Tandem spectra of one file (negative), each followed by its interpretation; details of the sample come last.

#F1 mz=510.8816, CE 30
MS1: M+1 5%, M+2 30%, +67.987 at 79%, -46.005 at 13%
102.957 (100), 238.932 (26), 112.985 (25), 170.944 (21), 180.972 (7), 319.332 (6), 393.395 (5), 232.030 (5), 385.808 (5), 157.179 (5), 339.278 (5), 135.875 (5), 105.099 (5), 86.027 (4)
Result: Reads as inorganic or metal-containing ion. Retention 6.1 min.

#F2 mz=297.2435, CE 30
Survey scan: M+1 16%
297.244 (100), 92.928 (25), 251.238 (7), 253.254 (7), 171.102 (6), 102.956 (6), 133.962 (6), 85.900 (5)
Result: Tentative composition C18H33O3-. Retention 6.2 min.

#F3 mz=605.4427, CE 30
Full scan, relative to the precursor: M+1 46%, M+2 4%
605.443 (100, precursor), 293.213 (38, C18H29O3-), 311.222 (18, C18H31O4-), 112.985 (16), 171.103 (15, C9H15O3-), 211.134 (10, C12H19O3-), 587.434 (10, C36H59O6- (H2O lost)), 139.113 (9, C9H15O-), 505.355 (7, C30H49O6-), 180.973 (6), 256.960 (6), 163.160 (5), 98.986 (5), 121.023 (5)
Result: Tentative composition C36H61O7-. Retention 6.1 min.

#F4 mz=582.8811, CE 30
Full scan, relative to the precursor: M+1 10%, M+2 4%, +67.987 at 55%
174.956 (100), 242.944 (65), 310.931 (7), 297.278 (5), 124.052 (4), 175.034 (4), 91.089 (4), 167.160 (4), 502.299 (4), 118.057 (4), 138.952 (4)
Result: Reads as inorganic or metal-containing ion. Retention 6.1 min.

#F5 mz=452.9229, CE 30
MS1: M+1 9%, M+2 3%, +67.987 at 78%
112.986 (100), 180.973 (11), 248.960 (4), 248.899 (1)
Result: Likely salt cluster ion: C7H7O14Na6-. Retention 6.2 min.

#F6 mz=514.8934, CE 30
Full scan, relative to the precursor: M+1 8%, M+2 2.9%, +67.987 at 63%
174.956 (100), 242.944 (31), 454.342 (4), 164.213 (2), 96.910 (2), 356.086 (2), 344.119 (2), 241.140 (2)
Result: Reads as inorganic or metal-containing ion. Retention 6.1 min.

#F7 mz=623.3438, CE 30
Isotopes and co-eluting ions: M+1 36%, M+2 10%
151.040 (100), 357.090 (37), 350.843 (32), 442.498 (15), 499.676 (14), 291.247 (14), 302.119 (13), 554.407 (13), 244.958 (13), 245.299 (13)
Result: Tentative composition C33H51O11-. This scan alone may not settle the call. Some main peaks are unassigned, so the spectrum may be mixed. Retention 6.1 min.

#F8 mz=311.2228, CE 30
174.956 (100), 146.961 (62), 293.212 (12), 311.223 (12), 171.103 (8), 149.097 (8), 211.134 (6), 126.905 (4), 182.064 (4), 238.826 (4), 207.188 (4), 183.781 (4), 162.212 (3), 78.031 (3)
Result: Tentative composition C18H31O4-. Some main peaks are unassigned, so the spectrum may be mixed. The spectrum may be mixed. Retention 6.2 min.

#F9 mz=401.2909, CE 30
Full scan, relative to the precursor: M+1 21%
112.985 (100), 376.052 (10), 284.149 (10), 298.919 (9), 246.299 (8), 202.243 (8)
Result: Tentative composition C22H41O6-. Some main peaks are unassigned, so the spectrum may be mixed. Retention 6.1 min.

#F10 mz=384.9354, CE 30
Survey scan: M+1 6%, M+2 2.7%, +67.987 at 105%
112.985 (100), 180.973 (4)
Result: Likely salt cluster ion: C6O6F9Na2-. Retention 6.2 min.

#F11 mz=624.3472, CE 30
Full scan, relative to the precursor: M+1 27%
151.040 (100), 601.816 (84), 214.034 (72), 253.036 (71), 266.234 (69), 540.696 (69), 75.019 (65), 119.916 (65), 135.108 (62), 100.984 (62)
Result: Tentative composition C33H51O11-. The selected precursor is its M+1 isotope peak. Retention 6.1 min.

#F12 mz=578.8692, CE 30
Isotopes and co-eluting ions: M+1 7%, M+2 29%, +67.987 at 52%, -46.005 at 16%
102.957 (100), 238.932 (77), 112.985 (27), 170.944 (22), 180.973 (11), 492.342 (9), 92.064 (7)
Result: Reads as inorganic or metal-containing ion. Retention 6.1 min.

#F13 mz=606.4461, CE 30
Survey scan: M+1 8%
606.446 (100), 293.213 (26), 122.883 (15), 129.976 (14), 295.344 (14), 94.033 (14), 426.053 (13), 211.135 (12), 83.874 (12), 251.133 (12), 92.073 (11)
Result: Tentative composition C36H61O7-. The selected precursor is its M+1 isotope peak. Retention 6.1 min.

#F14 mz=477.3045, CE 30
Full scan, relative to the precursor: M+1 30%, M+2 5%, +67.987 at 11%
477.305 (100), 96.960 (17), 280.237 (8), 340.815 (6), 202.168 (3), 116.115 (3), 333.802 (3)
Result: Tentative composition C28H45O4S-. Retention 6.1 min.

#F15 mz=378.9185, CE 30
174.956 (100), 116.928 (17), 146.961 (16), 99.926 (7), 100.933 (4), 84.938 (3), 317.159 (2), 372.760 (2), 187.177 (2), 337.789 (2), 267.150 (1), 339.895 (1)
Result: Reads as inorganic or metal-containing ion. This scan alone may not settle the call. The spectrum may be mixed. Retention 6.1 min.

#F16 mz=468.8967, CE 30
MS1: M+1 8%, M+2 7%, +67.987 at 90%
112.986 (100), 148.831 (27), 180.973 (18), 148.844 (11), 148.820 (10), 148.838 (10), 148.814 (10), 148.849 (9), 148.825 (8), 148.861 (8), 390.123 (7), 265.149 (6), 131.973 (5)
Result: Reads as inorganic or metal-containing ion. Retention 6.1 min.

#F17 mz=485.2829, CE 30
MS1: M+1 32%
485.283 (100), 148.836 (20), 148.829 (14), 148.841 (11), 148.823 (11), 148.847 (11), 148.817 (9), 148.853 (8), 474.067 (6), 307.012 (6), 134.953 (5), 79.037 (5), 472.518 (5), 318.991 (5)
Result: Tentative composition C36H37O-. Possibly formed in the source. Retention 6.1 min.

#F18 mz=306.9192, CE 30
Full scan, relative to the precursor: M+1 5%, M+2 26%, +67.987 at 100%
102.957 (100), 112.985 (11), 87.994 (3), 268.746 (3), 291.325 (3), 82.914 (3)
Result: Likely salt cluster ion: C4H4O8ClNa4-. Retention 6.1 min.

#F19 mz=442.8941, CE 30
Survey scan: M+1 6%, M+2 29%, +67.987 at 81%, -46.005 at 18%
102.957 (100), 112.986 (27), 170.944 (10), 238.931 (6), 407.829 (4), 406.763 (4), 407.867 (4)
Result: Reads as inorganic or metal-containing ion. Retention 6.1 min.

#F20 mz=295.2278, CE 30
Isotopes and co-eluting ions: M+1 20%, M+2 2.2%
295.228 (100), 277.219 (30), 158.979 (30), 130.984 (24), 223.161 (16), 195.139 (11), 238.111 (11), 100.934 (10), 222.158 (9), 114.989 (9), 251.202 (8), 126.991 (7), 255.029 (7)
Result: Ion formula C18H31O3-; adduct and structure open. Retention 6.1 min.

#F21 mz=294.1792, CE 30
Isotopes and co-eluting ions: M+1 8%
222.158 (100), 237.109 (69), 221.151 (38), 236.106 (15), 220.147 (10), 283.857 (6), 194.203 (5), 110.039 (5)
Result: Ion formula C17H25O4-; adduct and structure open. The selected precursor is its M+1 isotope peak. Retention 6.2 min.

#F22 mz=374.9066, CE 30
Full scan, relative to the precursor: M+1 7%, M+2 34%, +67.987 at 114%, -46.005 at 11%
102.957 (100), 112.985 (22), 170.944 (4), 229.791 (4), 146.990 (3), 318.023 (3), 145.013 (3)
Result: Likely salt cluster ion: C5H5O10ClNa5-. Retention 6.2 min.

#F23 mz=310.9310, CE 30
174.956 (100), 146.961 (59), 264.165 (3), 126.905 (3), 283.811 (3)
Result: Reads as inorganic or metal-containing ion. This scan alone may not settle the call. The spectrum may be mixed. Retention 6.1 min.

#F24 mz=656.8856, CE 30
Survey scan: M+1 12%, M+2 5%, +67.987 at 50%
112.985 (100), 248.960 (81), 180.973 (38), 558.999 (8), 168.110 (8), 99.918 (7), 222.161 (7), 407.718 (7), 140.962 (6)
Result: Reads as inorganic or metal-containing ion. Retention 6.1 min.

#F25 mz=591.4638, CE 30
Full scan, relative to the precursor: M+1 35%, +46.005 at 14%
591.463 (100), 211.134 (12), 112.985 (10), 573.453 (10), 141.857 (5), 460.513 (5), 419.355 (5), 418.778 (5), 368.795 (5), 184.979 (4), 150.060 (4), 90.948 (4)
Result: Tentative composition C36H63O6-. Retention 6.1 min.

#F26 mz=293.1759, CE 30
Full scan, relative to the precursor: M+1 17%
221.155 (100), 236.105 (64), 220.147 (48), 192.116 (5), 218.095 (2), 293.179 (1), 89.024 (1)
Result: Formula candidates: C17H25O4-, score 0.89. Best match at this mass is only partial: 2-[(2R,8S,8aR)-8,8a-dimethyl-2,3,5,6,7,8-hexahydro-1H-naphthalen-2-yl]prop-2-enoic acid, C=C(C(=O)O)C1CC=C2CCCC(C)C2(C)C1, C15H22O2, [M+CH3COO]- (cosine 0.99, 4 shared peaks). Retention 6.1 min.

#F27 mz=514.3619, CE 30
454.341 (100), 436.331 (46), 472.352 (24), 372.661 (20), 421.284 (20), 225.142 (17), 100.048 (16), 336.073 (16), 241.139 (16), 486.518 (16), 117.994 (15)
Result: Tentative composition C32H49O5-. The selected precursor is its M+1 isotope peak. The spectrum may be mixed. Retention 6.1 min.

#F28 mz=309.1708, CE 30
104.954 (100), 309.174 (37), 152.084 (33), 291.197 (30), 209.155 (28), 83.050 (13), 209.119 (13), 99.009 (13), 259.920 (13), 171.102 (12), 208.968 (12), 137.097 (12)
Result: Tentative composition C17H25O5-. This scan alone may not settle the call. The spectrum may be mixed. Retention 6.1 min.

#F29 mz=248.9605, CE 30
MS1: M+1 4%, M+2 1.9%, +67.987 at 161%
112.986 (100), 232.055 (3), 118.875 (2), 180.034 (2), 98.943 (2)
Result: Reads as inorganic or metal-containing ion. Retention 6.1 min.

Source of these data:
Source: Helicoverpa armigera
Acquired on: Thermo Fusion Tribrid Orbitrap
Preparation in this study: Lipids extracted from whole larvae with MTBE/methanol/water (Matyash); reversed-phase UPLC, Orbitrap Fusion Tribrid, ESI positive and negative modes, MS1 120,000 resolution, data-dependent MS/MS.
Sample metadata: method: negative mode; medium: artificial diet; time: late response (48 h); material: whole larvae; treatment: artificial diet with rCanPI-7 protease inhibitor
Project: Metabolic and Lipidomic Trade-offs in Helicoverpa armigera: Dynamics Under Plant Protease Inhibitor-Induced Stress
